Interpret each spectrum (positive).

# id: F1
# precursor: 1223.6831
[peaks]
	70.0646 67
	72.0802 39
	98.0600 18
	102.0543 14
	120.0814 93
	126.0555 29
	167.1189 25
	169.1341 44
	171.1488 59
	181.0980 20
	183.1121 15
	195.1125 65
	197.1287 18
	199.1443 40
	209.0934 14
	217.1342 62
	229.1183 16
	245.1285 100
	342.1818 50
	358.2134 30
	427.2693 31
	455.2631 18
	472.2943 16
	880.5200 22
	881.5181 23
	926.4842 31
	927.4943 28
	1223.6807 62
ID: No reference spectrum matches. No formula scored well. Low-mass fragments fit 169.1341 C9H17N2O+, 126.0555 C6H8NO2+, 120.0814 C8H10N+, 98.0600 C5H8NO+, 72.0802 C4H10N+, 70.0646 C4H8N+. Often a marker: 120.0814 (phenylalanine immonium), 70.0646 (proline immonium); isomers are possible. tR 10.5 min.

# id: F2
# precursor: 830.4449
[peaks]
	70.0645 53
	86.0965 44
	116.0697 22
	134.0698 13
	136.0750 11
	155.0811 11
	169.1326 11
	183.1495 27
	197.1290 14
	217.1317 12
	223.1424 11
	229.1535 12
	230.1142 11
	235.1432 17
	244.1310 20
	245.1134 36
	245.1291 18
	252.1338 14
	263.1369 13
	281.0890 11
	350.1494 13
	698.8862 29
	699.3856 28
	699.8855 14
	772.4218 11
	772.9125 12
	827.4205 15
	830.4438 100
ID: Ion formula probably C44H60N7O9+. (p = 0.58). tR 10.5 min.
Annotated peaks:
70.0645 C4H8N+
86.0965 C5H12N+
136.0750 C8H10NO+
155.0811 C7H11N2O2+
183.1495 C10H19N2O+
197.1290 C10H17N2O2+
235.1432 C11H17N5O+•
244.1310 C11H14N7+
245.1134 C10H17N2O5+
245.1291 C14H17N2O2+
252.1338 C12H18N3O3+
281.0890 C11H13N4O5+
350.1494 C20H20N3O3+
699.3856 C39H51N6O6+ (loss of C5H9NO3)
830.4438 C44H60N7O9+ precursor

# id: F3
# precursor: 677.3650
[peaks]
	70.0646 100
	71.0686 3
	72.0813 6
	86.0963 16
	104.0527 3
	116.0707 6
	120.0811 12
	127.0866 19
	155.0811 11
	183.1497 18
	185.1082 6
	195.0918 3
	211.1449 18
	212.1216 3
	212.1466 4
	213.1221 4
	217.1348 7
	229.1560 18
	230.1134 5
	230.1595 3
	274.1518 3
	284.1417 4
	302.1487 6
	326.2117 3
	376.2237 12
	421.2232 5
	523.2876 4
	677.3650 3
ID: Ion C36H49N6O7+, likely [M+H]+ of C36H48N6O7; structure open. Class: Polypeptides. (p = 0.88). tR 10.5 min.
Annotated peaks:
70.0646 C4H8N+
72.0813 C4H10N+
86.0963 C5H12N+
116.0707 C5H10NO2+
120.0811 C8H10N+
127.0866 C6H11N2O+
155.0811 C7H11N2O2+
183.1497 C10H19N2O+
185.1082 C12H13N2+
211.1449 C11H19N2O2+
230.1134 C9H16N3O4+
376.2237 C20H30N3O4+
677.3650 C36H49N6O7+ precursor
Candidates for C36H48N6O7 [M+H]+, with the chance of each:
CC(C)CC(NC(=O)C1CCCN1C(=O)C(Cc1ccccc1)NC(=O)C1CCCN1C(=O)CN)C(=O)NC(Cc1ccccc1)C(=O)O (in silico), p=0.11
CCC(C)C(NC(=O)C1CCCN1C(=O)C(Cc1ccccc1)NC(=O)C1CCCN1C(=O)CN)C(=O)NC(Cc1ccccc1)C(=O)O (in silico), p=0.05
other, p=0.84

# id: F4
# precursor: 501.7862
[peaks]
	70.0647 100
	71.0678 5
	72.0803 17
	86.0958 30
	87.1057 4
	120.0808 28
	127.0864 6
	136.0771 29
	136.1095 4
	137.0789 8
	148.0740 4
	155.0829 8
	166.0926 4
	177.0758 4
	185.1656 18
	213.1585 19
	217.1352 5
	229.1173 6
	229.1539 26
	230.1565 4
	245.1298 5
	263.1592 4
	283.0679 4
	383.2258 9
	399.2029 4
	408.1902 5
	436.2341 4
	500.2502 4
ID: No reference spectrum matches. No formula scored well. Low-mass fragments fit 127.0864 C6H11N2O+, 120.0808 C8H10N+, 72.0803 C4H10N+, 70.0647 C4H8N+. Often a marker: 120.0808 (phenylalanine immonium), 70.0647 (proline immonium); isomers are possible. tR 10.5 min.

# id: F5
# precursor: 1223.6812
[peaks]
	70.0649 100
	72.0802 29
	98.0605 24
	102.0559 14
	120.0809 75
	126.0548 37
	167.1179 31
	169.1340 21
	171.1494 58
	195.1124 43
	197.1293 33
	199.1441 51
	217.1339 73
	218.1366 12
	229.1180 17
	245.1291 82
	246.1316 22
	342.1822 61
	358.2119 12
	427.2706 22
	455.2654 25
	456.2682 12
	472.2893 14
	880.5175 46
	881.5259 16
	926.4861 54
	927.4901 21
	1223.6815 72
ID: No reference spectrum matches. No formula scored well. Low-mass fragments fit 171.1494 C9H19N2O+, 169.1340 C9H17N2O+, 167.1179 C9H15N2O+, 126.0548 C6H8NO2+, 120.0809 C8H10N+, 98.0605 C5H8NO+, 72.0802 C4H10N+, 70.0649 C4H8N+. Often a marker: 120.0809 (phenylalanine immonium), 70.0649 (proline immonium); isomers are possible. tR 10.5 min.

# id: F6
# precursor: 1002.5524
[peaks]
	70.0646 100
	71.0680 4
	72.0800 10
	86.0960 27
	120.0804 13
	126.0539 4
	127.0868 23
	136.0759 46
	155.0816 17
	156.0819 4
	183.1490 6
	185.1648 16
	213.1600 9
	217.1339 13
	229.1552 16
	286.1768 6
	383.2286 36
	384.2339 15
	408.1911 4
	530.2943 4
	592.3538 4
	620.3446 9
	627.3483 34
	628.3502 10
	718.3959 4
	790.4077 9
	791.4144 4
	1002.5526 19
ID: Ion formula probably C49H72N13O10+. (p = 0.56). tR 10.5 min.
Annotated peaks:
70.0646 C4H8N+
72.0800 C4H10N+
86.0960 C5H12N+
120.0804 C8H10N+
127.0868 C6H11N2O+
136.0759 C8H10NO+
155.0816 C7H11N2O2+
183.1490 C10H19N2O+
185.1648 C10H21N2O+
213.1600 C11H21N2O2+
217.1339 C13H17N2O+
229.1552 C11H21N2O3+
408.1911 C23H26N3O4+
1002.5526 C49H72N13O10+ precursor

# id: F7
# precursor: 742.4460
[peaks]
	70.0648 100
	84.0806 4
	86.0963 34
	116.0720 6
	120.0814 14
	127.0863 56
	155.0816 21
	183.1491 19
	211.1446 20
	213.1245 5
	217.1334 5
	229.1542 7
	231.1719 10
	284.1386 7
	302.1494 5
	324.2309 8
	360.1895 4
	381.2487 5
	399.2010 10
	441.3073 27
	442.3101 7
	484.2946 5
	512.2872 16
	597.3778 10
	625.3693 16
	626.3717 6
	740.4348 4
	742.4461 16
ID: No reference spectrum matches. No formula scored well. Low-mass fragments fit 155.0816 C7H11N2O2+, 127.0863 C6H11N2O+, 120.0814 C8H10N+, 86.0963 C5H12N+, 70.0648 C4H8N+. Often a marker: 86.0963 (leucine or isoleucine immonium), 70.0648 (proline immonium); isomers are possible. tR 10.5 min.

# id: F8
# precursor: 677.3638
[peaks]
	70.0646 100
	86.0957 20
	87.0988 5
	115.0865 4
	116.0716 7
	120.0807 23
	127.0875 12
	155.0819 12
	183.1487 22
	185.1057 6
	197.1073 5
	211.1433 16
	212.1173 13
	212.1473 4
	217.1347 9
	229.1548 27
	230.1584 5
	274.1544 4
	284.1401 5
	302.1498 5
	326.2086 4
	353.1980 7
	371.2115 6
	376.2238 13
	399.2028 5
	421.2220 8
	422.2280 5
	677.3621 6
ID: Ion C36H49N6O7+, likely [M+H]+ of C36H48N6O7; structure open. Class: Polypeptides. (p = 0.87). tR 10.5 min.
Annotated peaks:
70.0646 C4H8N+
86.0957 C5H12N+
116.0716 C5H10NO2+
120.0807 C8H10N+
127.0875 C6H11N2O+
155.0819 C7H11N2O2+
183.1487 C10H19N2O+
197.1073 C13H13N2+
211.1433 C11H19N2O2+
229.1548 C11H21N2O3+
274.1544 C15H20N3O2+
284.1401 C16H18N3O2+
302.1498 C16H20N3O3+
353.1980 C20H25N4O2+
371.2115 C25H27N2O+
376.2238 C20H30N3O4+
399.2028 C21H27N4O4+
422.2280 C21H32N3O6+
677.3621 C36H49N6O7+ precursor
Candidates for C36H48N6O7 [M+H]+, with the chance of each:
CC(C)CC(NC(=O)C1CCCN1C(=O)C(Cc1ccccc1)NC(=O)C1CCCN1C(=O)CN)C(=O)NC(Cc1ccccc1)C(=O)O (in silico), p=0.11
CCC(C)C(NC(=O)C1CCCN1C(=O)C(Cc1ccccc1)NC(=O)C1CCCN1C(=O)CN)C(=O)NC(Cc1ccccc1)C(=O)O (in silico), p=0.05
other, p=0.84

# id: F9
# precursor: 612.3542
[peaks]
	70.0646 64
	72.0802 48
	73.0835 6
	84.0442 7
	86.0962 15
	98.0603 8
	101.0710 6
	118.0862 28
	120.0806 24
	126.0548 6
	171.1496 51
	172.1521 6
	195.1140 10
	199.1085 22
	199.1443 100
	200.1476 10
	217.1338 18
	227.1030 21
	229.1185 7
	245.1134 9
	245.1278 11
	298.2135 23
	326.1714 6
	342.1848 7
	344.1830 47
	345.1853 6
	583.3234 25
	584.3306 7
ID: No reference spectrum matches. No formula scored well. Low-mass fragments fit 171.1496 C9H19N2O+, 126.0548 C6H8NO2+, 120.0806 C8H10N+, 118.0862 C5H12NO2+, 101.0710 C4H9N2O+, 98.0603 C5H8NO+, 86.0962 C5H12N+, 84.0442 C4H6NO+, 72.0802 C4H10N+, 70.0646 C4H8N+. Often a marker: 120.0806 (phenylalanine immonium), 70.0646 (proline immonium); isomers are possible. tR 10.5 min.

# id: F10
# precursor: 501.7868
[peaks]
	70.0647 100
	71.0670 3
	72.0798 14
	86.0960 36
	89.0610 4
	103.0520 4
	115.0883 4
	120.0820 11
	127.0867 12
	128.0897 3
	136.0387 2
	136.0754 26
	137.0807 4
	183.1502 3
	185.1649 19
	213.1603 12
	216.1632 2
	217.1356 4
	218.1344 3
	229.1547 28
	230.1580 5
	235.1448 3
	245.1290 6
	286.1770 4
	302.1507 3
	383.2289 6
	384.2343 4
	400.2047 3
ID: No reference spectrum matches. No formula scored well. Low-mass fragments fit 127.0867 C6H11N2O+, 86.0960 C5H12N+, 70.0647 C4H8N+. Often a marker: 86.0960 (leucine or isoleucine immonium), 70.0647 (proline immonium); isomers are possible. tR 10.5 min.

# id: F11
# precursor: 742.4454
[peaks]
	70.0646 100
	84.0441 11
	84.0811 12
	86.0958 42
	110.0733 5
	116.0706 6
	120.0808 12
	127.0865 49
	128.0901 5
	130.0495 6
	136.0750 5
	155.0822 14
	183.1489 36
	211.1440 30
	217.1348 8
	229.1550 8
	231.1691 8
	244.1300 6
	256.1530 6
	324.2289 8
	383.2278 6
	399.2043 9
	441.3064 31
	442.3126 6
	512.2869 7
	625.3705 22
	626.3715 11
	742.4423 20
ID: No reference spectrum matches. No formula scored well. Low-mass fragments fit 155.0822 C7H11N2O2+, 130.0495 C5H8NO3+, 127.0865 C6H11N2O+, 120.0808 C8H10N+, 116.0706 C5H10NO2+, 84.0811 C5H10N+, 84.0441 C4H6NO+, 70.0646 C4H8N+. Often a marker: 70.0646 (proline immonium); isomers are possible. tR 10.5 min.

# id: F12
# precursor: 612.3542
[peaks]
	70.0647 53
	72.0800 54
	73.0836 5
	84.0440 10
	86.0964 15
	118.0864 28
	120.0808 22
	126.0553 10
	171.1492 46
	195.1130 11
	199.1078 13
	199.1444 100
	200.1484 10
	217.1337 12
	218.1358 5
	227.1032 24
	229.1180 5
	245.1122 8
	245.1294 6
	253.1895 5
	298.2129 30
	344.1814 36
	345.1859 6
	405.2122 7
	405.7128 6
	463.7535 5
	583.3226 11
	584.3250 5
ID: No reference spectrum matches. No formula scored well. Low-mass fragments fit 171.1492 C9H19N2O+, 126.0553 C6H8NO2+, 120.0808 C8H10N+, 118.0864 C5H12NO2+, 86.0964 C5H12N+, 84.0440 C4H6NO+, 70.0647 C4H8N+. Often a marker: 120.0808 (phenylalanine immonium), 86.0964 (leucine or isoleucine immonium), 70.0647 (proline immonium); isomers are possible. tR 10.5 min.

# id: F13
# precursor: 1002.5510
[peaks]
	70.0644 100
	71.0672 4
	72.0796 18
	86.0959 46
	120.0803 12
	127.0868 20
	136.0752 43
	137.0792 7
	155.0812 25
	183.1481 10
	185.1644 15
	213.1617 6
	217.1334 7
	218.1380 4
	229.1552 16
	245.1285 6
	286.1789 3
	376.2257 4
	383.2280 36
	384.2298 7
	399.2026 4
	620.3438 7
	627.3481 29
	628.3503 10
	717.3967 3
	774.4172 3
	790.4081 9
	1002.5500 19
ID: Ion formula probably C49H72N13O10+. (p = 0.56). tR 10.5 min.
Annotated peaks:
70.0644 C4H8N+
86.0959 C5H12N+
120.0803 C8H10N+
127.0868 C6H11N2O+
136.0752 C8H10NO+
155.0812 C7H11N2O2+
185.1644 C10H21N2O+
217.1334 C13H17N2O+
229.1552 C11H21N2O3+
245.1285 C14H17N2O2+
1002.5500 C49H72N13O10+ precursor

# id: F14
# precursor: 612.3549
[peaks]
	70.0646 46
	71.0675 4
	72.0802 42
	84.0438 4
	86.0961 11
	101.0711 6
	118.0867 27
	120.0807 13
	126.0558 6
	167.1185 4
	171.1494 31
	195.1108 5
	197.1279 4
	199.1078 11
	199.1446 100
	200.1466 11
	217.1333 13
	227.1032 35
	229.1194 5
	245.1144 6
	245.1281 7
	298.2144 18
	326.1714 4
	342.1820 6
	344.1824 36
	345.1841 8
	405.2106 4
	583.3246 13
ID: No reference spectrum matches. No formula scored well. Low-mass fragments fit 171.1494 C9H19N2O+, 120.0807 C8H10N+, 118.0867 C5H12NO2+, 101.0711 C4H9N2O+, 86.0961 C5H12N+, 70.0646 C4H8N+. Often a marker: 70.0646 (proline immonium); isomers are possible. tR 10.5 min.

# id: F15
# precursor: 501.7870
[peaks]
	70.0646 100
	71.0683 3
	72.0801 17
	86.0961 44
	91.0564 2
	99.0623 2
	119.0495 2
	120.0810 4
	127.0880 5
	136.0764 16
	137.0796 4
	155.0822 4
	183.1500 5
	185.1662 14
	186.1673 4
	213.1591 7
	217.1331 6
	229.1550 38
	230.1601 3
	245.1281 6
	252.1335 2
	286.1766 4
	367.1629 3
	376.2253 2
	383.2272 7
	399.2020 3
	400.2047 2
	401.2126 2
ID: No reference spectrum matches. No formula scored well. Low-mass fragments fit 136.0764 C8H10NO+, 86.0961 C5H12N+, 70.0646 C4H8N+. Often a marker: 136.0764 (tyrosine immonium), 86.0961 (leucine or isoleucine immonium), 70.0646 (proline immonium); isomers are possible. tR 10.5 min.

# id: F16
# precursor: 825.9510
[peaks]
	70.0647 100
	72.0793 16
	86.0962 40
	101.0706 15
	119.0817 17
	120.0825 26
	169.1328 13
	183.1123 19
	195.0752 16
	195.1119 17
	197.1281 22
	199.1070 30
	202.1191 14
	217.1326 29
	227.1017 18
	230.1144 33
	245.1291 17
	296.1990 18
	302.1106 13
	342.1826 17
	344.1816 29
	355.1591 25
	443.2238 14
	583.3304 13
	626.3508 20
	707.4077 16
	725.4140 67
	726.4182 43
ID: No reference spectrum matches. No formula scored well. Low-mass fragments fit 119.0817 C4H11N2O2+, 101.0706 C4H9N2O+, 86.0962 C5H12N+, 70.0647 C4H8N+. Often a marker: 86.0962 (leucine or isoleucine immonium), 70.0647 (proline immonium); isomers are possible. tR 10.5 min.

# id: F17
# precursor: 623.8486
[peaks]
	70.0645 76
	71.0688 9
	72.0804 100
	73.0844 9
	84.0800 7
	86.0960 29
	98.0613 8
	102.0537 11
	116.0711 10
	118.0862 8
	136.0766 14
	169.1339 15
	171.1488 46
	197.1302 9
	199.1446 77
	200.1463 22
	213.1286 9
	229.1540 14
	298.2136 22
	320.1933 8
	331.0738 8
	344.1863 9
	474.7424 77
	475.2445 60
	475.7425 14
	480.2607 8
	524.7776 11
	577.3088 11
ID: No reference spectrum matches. No formula scored well. Low-mass fragments fit 169.1339 C9H17N2O+, 118.0862 C5H12NO2+, 116.0711 C5H10NO2+, 86.0960 C5H12N+, 72.0804 C4H10N+. Often a marker: 86.0960 (leucine or isoleucine immonium); isomers are possible. tR 10.5 min.

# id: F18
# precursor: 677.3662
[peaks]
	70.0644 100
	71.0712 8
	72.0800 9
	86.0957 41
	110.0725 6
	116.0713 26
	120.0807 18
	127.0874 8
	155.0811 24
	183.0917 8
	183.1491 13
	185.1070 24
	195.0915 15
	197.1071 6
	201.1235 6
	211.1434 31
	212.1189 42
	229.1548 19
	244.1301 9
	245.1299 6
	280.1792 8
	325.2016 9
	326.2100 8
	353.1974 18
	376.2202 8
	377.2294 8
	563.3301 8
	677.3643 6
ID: Ion formula probably C36H49N6O7+. (p = 0.63). tR 10.5 min.
Annotated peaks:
70.0644 C4H8N+
72.0800 C4H10N+
86.0957 C5H12N+
116.0713 C5H10NO2+
120.0807 C8H10N+
127.0874 C6H11N2O+
155.0811 C7H11N2O2+
183.0917 C12H11N2+
183.1491 C10H19N2O+
185.1070 C12H13N2+
195.0915 C13H11N2+
197.1071 C13H13N2+
201.1235 C9H17N2O3+
211.1434 C11H19N2O2+
212.1189 C13H14N3+
229.1548 C11H21N2O3+
244.1301 C10H18N3O4+
376.2202 C15H30N5O6+
677.3643 C36H49N6O7+ precursor

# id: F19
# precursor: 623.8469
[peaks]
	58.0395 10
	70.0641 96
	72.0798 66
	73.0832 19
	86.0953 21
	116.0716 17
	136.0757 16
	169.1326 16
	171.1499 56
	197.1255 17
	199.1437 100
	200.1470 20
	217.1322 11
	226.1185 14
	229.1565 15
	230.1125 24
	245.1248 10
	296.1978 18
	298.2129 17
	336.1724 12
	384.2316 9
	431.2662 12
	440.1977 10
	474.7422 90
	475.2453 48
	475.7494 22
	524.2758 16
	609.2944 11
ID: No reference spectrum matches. No formula scored well. Low-mass fragments fit 171.1499 C9H19N2O+, 136.0757 C8H10NO+. Often a marker: 136.0757 (tyrosine immonium); isomers are possible. tR 10.5 min.

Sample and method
Organism or sample type: Pseudomonas aeruginosa
Mass spectrometer: timsTOF Pro
Time: grown to OD600 about 2
Method: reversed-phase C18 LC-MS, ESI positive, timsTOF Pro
Extract: methanol
Medium: LB medium
Strain: isolate F2030
Material: bacterial cell pellet
Data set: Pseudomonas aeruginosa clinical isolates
